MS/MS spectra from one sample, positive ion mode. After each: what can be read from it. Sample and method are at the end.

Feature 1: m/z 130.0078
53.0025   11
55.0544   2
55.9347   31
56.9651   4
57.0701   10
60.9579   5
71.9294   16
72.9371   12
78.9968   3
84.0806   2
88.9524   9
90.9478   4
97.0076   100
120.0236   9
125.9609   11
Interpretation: Reads as inorganic or metal-containing ion. Estimated probability 0.80. Retention time: 226 s.

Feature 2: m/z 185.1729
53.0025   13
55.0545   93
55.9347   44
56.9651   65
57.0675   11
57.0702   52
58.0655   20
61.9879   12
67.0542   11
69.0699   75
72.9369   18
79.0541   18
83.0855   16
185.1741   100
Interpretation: Tentative composition C11H22NO+. What was isolated is the M+1 isotope of that ion. Estimated probability 0.88. Retention time: 226 s.

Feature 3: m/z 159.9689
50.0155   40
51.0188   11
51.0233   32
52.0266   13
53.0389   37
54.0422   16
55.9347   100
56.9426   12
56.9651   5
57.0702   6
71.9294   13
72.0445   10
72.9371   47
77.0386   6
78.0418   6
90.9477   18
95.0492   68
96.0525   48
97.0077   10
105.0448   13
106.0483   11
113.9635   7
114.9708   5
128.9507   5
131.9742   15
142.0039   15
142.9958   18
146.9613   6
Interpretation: Reads as iron adduct ion (FeC3H6NO3+). Estimated probability 0.97. Retention time: 228 s.

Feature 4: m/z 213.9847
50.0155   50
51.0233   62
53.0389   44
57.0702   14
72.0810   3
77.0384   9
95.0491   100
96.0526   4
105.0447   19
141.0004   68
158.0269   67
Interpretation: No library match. No confident formula. Retention time: 228 s.

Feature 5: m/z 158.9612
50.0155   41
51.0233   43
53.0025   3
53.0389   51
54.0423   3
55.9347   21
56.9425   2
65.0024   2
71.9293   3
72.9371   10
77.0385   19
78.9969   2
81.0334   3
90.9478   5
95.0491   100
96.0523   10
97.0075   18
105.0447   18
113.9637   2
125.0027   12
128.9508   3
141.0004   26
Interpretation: Reads as iron adduct ion (FeC3H5NO3+). A better scan would help confirm this. Estimated probability 0.95. Retention time: 229 s.

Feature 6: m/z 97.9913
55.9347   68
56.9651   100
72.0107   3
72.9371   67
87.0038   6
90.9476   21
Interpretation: Reads as inorganic or metal-containing ion. Estimated probability 0.80. Retention time: 229 s.

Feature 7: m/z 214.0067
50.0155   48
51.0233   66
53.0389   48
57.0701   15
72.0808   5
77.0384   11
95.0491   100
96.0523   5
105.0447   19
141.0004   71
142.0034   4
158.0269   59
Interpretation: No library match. No confident formula. Retention time: 230 s.

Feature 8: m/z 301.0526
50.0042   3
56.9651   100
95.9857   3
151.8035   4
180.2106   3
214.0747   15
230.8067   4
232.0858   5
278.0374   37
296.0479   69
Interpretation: Reads as calcium adduct ion (CaC18H13O2+). Estimated probability 0.50. Retention time: 230 s.

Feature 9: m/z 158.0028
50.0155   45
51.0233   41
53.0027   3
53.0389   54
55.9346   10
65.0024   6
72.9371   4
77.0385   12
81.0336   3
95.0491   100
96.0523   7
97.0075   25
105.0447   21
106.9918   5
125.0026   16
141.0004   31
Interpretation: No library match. No confident formula. Retention time: 231 s.

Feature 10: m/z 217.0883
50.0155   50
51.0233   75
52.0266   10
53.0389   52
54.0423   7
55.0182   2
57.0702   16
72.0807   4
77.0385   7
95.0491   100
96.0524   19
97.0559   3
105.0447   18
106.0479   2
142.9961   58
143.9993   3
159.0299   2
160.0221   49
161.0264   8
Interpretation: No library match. No confident formula. Small ions: 95.0491 C6H7O+, 57.0702 C4H9+, 53.0389 C4H5+, 51.0233 C4H3+. Retention time: 231 s.

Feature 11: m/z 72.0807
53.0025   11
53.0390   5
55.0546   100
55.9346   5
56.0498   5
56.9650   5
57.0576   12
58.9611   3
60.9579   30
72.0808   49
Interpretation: C4H10N+; most likely C4H9N as [M+H]+. No structure assigned. Estimated probability 0.99. Retention time: 232 s.
Structure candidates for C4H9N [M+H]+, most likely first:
  Pyrrolidine, C1CCNC1: 0.12
  2,3-dimethylaziridine, CC1NC1C: 0.04
  2,2-dimethylaziridine, CC1(C)CN1: 0.04
  butan-2-imine, CCC(C)=N: 0.03
  none of these: 0.77

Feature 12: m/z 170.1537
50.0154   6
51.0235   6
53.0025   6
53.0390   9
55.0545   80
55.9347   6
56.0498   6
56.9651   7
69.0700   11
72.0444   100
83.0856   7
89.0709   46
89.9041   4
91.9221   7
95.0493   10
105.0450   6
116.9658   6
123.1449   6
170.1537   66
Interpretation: C10H20NO+; most likely C10H19NO as [M+H]+. No structure assigned. Estimated probability 0.80. Retention time: 232 s.

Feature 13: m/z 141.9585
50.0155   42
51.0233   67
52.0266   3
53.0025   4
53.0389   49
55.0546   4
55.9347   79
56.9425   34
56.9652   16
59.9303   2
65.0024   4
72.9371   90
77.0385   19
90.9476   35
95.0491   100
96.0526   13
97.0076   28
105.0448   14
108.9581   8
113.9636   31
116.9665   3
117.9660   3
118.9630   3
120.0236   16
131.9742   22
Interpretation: Reads as iron adduct ion (FeC3H4NO2+). Estimated probability 0.97. Retention time: 233 s.

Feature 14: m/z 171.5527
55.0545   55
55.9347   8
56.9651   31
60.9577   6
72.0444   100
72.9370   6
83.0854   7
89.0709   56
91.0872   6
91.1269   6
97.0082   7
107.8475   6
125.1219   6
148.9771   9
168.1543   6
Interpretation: Reads as inorganic or metal-containing ion. A better scan would help confirm this. Estimated probability 0.78. Retention time: 233 s.

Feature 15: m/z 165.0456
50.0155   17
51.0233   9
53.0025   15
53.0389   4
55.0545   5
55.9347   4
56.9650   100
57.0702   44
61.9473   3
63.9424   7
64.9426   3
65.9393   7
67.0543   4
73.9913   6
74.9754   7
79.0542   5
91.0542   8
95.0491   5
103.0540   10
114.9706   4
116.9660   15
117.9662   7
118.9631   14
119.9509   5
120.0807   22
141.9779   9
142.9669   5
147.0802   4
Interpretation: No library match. No confident formula. Small ions: 103.0540 C8H7+, 91.0542 C7H7+, 79.0542 C6H7+, 51.0233 C4H3+. Retention time: 233 s.

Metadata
Source: Homo sapiens
Acquired on: Q Exactive
Clinical group: first episode psychosis
Material: plasma
Project: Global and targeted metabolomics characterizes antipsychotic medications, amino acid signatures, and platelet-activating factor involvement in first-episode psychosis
